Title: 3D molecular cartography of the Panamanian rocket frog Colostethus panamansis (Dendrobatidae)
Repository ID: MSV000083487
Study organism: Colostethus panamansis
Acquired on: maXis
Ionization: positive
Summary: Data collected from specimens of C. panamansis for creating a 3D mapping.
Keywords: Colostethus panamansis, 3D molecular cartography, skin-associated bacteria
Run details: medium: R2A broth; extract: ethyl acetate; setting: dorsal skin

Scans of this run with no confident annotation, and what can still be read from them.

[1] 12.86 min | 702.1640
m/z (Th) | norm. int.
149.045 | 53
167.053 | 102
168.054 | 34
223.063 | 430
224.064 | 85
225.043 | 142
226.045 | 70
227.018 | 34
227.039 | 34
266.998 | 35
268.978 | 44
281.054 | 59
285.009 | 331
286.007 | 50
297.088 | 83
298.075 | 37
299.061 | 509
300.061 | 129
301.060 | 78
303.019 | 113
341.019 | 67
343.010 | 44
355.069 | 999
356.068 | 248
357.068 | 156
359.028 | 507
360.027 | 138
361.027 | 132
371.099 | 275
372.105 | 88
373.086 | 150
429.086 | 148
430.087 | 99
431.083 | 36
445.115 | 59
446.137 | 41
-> Reads as siloxane background ion. Estimated probability 0.95.

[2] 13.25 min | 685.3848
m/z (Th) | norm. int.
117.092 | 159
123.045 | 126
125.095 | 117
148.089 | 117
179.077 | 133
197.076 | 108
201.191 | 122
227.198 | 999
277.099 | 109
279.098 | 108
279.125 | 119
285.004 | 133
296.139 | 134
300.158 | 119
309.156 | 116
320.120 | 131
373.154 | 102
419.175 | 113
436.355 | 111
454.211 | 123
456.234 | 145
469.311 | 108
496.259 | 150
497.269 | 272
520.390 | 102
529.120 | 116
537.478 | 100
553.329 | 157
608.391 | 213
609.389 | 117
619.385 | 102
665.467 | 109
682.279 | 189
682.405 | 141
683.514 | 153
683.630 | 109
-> Reads as siloxane background ion. This scan alone may not settle the call. Estimated probability 0.60.

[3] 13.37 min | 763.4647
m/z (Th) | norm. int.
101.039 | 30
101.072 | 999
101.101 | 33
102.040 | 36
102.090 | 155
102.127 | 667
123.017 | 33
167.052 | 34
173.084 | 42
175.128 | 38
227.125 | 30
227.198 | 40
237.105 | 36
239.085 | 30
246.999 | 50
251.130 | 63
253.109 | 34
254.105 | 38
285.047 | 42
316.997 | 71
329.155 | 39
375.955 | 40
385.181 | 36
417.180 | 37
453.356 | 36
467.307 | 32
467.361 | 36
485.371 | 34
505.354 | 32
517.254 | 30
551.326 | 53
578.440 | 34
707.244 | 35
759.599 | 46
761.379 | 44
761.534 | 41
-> Small ions: 102.127 C6H16N+, 101.072 C4H9N2O+.

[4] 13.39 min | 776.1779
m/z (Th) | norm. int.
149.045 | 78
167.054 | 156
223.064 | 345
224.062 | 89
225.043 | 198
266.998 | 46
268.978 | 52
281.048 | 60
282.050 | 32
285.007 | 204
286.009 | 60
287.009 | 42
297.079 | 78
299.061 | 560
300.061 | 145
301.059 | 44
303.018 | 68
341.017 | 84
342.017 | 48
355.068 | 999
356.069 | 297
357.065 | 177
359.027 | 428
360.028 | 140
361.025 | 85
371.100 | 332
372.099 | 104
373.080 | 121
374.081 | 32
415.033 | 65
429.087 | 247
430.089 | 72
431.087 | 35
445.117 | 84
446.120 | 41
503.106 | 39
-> Reads as siloxane background ion. Estimated probability 0.95.

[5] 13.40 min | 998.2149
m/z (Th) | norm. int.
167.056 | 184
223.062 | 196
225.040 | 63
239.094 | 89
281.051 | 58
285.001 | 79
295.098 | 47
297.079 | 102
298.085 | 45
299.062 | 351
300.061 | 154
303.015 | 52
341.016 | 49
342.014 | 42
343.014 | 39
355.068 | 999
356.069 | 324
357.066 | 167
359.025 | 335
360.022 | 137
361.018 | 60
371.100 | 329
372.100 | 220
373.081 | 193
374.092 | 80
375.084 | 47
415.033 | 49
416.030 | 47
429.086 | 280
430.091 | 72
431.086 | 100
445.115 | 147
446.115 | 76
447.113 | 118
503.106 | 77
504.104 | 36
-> Reads as siloxane background ion. Estimated probability 0.95.

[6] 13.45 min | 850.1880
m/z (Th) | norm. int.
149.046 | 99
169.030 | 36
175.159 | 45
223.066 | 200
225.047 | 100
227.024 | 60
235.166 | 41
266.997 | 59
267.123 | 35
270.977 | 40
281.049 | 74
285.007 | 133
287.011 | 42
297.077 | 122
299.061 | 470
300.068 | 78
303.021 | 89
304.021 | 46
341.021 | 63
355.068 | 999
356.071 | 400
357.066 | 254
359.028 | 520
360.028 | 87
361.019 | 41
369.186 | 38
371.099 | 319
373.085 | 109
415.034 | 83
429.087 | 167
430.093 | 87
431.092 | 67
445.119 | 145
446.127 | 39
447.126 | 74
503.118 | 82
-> Reads as siloxane background ion. Estimated probability 0.95.

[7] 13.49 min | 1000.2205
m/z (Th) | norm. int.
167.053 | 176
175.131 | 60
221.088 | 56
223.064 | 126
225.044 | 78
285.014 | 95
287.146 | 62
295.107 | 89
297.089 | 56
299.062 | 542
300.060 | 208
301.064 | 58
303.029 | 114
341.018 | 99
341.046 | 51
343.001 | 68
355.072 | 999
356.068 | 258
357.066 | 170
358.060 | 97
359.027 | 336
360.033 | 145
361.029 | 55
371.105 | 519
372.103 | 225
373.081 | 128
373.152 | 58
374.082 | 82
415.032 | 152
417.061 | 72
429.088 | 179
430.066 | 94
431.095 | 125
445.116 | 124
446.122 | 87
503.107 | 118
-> Reads as siloxane background ion. Estimated probability 0.95.

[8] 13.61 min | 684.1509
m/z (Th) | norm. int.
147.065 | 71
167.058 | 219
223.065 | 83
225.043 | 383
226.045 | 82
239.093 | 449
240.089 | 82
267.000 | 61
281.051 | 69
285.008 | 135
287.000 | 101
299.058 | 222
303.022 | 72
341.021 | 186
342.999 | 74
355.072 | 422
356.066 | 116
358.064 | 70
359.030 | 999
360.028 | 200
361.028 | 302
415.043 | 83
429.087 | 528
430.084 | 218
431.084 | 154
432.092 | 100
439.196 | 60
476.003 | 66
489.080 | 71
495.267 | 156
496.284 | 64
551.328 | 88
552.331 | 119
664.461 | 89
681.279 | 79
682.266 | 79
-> Reads as siloxane background ion. Estimated probability 0.95.
